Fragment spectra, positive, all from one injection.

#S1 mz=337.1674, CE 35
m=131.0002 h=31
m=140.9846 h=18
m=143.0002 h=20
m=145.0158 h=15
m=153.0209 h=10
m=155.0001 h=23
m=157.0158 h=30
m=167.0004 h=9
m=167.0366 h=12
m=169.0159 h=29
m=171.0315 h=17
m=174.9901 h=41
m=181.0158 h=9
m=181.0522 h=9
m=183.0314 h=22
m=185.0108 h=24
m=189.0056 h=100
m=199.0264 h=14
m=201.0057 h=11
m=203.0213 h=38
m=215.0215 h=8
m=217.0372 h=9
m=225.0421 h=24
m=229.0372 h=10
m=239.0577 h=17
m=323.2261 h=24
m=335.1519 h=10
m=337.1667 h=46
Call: Reads as metal adduct ion. Confidence 0.88. Elutes at 668 s.

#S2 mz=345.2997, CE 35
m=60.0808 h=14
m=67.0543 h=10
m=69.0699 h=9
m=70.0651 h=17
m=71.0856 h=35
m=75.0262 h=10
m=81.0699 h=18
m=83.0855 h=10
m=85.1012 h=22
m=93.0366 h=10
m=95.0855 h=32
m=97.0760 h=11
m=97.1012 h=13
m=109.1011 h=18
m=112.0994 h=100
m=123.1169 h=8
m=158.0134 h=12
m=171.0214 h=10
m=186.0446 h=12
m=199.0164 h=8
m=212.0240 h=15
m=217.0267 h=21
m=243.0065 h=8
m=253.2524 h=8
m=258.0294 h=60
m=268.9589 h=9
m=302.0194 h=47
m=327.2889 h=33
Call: Precursor loses H2O to 327.2889. By mass alone: 123.1169 C9H15+, 109.1011 C8H13+, 97.1012 C7H13+, 97.0760 C5H9N2+, 95.0855 C7H11+, 85.1012 C6H13+, 83.0855 C6H11+, 81.0699 C6H9+, 71.0856 C5H11+, 70.0651 C4H8N+, 69.0699 C5H9+, 67.0543 C5H7+, 60.0808 C3H10N+. The spectrum may be mixed. Elutes at 673 s.

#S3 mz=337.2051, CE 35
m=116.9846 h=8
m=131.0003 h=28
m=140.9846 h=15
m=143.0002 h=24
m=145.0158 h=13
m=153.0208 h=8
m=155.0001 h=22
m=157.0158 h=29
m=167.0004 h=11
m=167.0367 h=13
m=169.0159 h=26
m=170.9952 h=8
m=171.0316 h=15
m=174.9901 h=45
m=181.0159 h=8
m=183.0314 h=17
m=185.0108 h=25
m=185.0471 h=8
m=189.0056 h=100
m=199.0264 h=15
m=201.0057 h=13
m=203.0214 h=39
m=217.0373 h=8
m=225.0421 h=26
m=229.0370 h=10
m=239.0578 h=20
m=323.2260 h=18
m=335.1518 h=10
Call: Probably not a sample metabolite as such: calcium adduct ion, CaC15H36NO2Cl+. Confidence 0.57. The spectrum may be mixed. Elutes at 667 s.

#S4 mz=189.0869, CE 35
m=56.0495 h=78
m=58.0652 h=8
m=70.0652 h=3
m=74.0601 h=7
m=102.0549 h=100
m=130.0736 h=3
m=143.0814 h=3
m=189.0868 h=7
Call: Tentatively 2-[3-(carboxymethyl)imidazolidin-1-yl]acetic acid, O=C(O)CN1CCN(CC(=O)O)C1 (C7H12N2O4, [M+H]+). Confidence 0.62. Elutes at 675 s.
Chance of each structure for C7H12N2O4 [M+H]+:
2-[3-(carboxymethyl)imidazolidin-1-yl]acetic acid, O=C(O)CN1CCN(CC(=O)O)C1 62%
other 38%
Fragment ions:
189.0868 C7H13N2O4+ (precursor)
102.0549 C4H8NO2+
74.0601 C3H8NO+
58.0652 C3H8N+
56.0495 C3H6N+

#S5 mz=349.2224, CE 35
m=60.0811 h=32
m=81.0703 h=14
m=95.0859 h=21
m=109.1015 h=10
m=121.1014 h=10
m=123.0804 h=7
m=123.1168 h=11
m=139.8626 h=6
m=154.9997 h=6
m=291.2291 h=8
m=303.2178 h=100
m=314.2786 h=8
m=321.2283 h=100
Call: Candidate ion formulas, none certain: C18H29N4O3+ (score 0.15, explains 81%). Precursor loses CO to 321.2283, CH2O2 to 303.2178. By mass alone: 123.1168 C9H15+, 123.0804 C8H11O+, 121.1014 C9H13+, 109.1015 C8H13+, 95.0859 C7H11+, 81.0703 C6H9+, 60.0811 C3H10N+. Elutes at 668 s.

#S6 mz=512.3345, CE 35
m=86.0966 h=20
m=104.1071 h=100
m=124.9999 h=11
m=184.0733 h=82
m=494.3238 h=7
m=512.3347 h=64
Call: A weak lead: LPC 16:0;O, C24H50NO8P, [M+H]+. Confidence 0.99. Elutes at 677 s.
Fragment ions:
512.3347 C24H51NO8P+ (precursor)
494.3238 C24H49NO7P+
184.0733 C5H15NO4P+
124.9999 C2H6O4P+
104.1071 C5H14NO+
86.0966 C5H12N+

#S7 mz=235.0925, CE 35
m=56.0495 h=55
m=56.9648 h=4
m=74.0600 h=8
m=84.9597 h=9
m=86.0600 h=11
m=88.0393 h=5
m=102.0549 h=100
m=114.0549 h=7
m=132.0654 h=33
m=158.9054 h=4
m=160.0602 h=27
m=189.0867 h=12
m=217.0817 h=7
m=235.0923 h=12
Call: [M+H]+ of C8H14N2O6, probably Ethylenediaminetriacetic acid, O=C(O)CNCCN(CC(=O)O)CC(=O)O. Confidence 0.70. Elutes at 675 s.
Chance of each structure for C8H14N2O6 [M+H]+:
Ethylenediaminetriacetic acid, O=C(O)CNCCN(CC(=O)O)CC(=O)O 70%
other 30%
Fragment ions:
235.0923 C8H15N2O6+ (precursor)
217.0817 C8H13N2O5+
189.0867 C7H13N2O4+
160.0602 C6H10NO4+
132.0654 C5H10NO3+
114.0549 C5H8NO2+
102.0549 C4H8NO2+
88.0393 C3H6NO2+
86.0600 C4H8NO+
74.0600 C3H8NO+
56.0495 C3H6N+

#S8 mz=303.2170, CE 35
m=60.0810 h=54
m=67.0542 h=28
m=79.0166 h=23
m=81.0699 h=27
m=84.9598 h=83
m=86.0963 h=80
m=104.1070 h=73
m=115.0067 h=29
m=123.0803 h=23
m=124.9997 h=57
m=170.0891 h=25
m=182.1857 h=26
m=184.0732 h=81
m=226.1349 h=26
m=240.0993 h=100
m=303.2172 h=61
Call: By mass alone: 104.1070 C5H14NO+, 86.0963 C5H12N+, 81.0699 C6H9+, 67.0542 C5H7+, 60.0810 C3H10N+. Elutes at 669 s.

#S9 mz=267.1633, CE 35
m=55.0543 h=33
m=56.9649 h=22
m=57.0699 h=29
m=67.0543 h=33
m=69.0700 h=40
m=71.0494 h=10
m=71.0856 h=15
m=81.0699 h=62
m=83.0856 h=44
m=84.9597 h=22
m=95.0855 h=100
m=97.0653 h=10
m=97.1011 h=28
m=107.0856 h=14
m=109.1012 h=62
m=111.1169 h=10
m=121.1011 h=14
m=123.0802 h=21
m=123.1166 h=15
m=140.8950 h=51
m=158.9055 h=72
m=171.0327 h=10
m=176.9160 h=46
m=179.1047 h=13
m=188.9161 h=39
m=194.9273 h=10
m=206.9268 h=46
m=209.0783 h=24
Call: By mass alone: 123.1166 C9H15+, 121.1011 C9H13+, 111.1169 C8H15+, 109.1012 C8H13+, 107.0856 C8H11+, 97.1011 C7H13+, 95.0855 C7H11+, 83.0856 C6H11+, 81.0699 C6H9+, 71.0856 C5H11+, 69.0700 C5H9+, 67.0543 C5H7+, 57.0699 C4H9+, 55.0543 C4H7+. The spectrum may be mixed. Elutes at 658 s.

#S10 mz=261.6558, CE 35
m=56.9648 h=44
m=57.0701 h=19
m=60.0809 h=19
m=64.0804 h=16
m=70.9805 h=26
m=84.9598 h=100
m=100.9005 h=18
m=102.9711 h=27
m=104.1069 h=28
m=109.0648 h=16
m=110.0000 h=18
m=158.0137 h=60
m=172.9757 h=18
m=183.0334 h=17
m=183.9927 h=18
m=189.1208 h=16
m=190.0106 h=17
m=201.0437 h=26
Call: By mass alone: 60.0809 C3H10N+, 57.0701 C4H9+. Elutes at 676 s.

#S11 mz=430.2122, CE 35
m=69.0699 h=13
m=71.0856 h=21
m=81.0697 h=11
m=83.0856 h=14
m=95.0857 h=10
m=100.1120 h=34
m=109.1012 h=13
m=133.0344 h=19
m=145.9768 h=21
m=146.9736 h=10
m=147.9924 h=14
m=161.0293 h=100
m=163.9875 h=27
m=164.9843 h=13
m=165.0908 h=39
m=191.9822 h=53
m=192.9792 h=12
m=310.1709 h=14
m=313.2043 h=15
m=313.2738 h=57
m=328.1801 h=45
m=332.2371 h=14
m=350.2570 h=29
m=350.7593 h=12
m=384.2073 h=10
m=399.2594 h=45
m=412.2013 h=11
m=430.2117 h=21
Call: Precursor loses H2O to 412.2013. By mass alone: 109.1012 C8H13+, 100.1120 C6H14N+, 95.0857 C7H11+, 83.0856 C6H11+, 81.0697 C6H9+, 71.0856 C5H11+, 69.0699 C5H9+. Elutes at 662 s.

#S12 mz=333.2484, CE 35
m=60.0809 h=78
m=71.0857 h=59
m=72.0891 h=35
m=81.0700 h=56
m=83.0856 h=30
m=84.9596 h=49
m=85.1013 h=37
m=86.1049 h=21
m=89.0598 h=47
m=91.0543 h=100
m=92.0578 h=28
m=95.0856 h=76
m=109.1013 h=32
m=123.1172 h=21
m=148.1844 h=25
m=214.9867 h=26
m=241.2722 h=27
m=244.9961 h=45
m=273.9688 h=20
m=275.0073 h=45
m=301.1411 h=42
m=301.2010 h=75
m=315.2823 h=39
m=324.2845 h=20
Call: By mass alone: 123.1172 C9H15+, 109.1013 C8H13+, 95.0856 C7H11+, 91.0543 C7H7+, 89.0598 C4H9O2+, 85.1013 C6H13+, 83.0856 C6H11+, 81.0700 C6H9+, 71.0857 C5H11+, 60.0809 C3H10N+. Elutes at 660 s.

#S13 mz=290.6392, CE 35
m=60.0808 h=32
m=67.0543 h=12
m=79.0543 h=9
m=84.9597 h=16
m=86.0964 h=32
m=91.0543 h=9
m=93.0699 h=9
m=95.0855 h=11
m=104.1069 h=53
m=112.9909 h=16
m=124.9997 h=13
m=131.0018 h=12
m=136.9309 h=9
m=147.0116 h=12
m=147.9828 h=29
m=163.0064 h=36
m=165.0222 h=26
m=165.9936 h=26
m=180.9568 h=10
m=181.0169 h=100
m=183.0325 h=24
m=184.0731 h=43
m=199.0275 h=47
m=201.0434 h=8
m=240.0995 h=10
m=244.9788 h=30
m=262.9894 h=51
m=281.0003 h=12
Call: By mass alone: 86.0964 C5H12N+, 79.0543 C6H7+, 67.0543 C5H7+, 60.0808 C3H10N+. The spectrum may be mixed. Elutes at 668 s.

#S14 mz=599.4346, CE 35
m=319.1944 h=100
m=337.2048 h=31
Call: Candidate ion formulas, none certain: C34H63O6S+ (score 0.08, explains 100%). Elutes at 669 s.

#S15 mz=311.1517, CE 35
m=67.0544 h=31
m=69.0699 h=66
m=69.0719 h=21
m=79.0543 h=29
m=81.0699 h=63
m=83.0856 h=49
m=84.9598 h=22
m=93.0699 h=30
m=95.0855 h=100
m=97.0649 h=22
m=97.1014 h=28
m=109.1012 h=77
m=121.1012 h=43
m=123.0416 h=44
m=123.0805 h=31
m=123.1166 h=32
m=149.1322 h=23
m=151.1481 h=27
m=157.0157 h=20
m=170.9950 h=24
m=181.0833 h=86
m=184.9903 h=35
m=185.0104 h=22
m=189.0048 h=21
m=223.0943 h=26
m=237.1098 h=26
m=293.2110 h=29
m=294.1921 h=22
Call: By mass alone: 151.1481 C11H19+, 149.1322 C11H17+, 123.1166 C9H15+, 123.0805 C8H11O+, 121.1012 C9H13+, 109.1012 C8H13+, 97.1014 C7H13+, 97.0649 C6H9O+, 95.0855 C7H11+, 93.0699 C7H9+, 83.0856 C6H11+, 81.0699 C6H9+, 79.0543 C6H7+, 69.0699 C5H9+, 67.0544 C5H7+. The spectrum may be mixed. Elutes at 661 s.

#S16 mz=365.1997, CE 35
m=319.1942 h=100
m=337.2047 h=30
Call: Candidate ion formulas, none certain: C17H33O6S+ (score 0.17, explains 80%). Precursor loses CO to 337.2047, CH2O2 to 319.1942. Elutes at 669 s.

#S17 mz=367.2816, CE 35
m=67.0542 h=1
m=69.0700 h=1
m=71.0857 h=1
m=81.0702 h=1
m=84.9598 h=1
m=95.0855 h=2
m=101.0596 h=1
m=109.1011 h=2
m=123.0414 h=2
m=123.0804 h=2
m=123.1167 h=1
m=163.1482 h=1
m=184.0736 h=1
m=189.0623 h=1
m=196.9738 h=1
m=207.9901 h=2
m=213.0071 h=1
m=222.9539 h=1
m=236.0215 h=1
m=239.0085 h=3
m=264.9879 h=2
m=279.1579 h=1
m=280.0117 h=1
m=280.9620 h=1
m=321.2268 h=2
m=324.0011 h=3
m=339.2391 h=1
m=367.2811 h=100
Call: By mass alone: 163.1482 C12H19+, 123.1167 C9H15+, 123.0804 C8H11O+, 109.1011 C8H13+, 101.0596 C5H9O2+, 95.0855 C7H11+, 81.0702 C6H9+, 71.0857 C5H11+, 69.0700 C5H9+, 67.0542 C5H7+. Elutes at 674 s.

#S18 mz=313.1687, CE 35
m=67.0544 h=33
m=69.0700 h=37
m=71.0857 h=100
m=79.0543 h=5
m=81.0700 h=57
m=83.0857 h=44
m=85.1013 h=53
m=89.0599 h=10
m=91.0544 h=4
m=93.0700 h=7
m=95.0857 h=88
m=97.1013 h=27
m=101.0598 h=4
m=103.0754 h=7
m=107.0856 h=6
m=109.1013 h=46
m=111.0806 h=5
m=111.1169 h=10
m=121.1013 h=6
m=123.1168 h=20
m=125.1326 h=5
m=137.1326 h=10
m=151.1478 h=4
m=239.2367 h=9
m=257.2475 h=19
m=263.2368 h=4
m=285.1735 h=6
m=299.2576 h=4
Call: Candidate ion formulas, none certain: C16H26ClN2O2+ (score 0.10, explains 93%). By mass alone: 137.1326 C10H17+, 125.1326 C9H17+, 123.1168 C9H15+, 121.1013 C9H13+, 111.1169 C8H15+, 111.0806 C7H11O+, 109.1013 C8H13+, 107.0856 C8H11+, 103.0754 C5H11O2+, 97.1013 C7H13+, 95.0857 C7H11+, 93.0700 C7H9+, 89.0599 C4H9O2+, 85.1013 C6H13+, 83.0857 C6H11+, 81.0700 C6H9+, 79.0543 C6H7+, 71.0857 C5H11+, 69.0700 C5H9+, 67.0544 C5H7+. The spectrum may be mixed. Elutes at 660 s.

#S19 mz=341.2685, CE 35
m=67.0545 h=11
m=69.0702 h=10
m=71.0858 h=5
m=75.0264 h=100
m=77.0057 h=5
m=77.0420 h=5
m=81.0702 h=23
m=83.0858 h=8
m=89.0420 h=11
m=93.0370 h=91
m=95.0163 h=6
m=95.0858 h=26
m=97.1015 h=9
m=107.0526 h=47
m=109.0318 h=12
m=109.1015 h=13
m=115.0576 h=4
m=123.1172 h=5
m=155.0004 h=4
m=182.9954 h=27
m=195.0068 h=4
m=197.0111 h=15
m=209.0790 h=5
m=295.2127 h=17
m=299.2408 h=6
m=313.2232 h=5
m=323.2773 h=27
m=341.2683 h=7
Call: By mass alone: 109.1015 C8H13+, 97.1015 C7H13+, 95.0858 C7H11+, 83.0858 C6H11+, 81.0702 C6H9+, 71.0858 C5H11+, 69.0702 C5H9+, 67.0545 C5H7+. The spectrum may be mixed. Elutes at 663 s.

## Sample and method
Acquired on: Thermo Orbitrap ID-X tribrid
Sample: run type: pooled QC; material: Blood (plasma); chromatography: Reversed phase; Thermo Accucore C18 (100 2.1mm, 2.6um)
Data set: Metabolomics of COVID patients
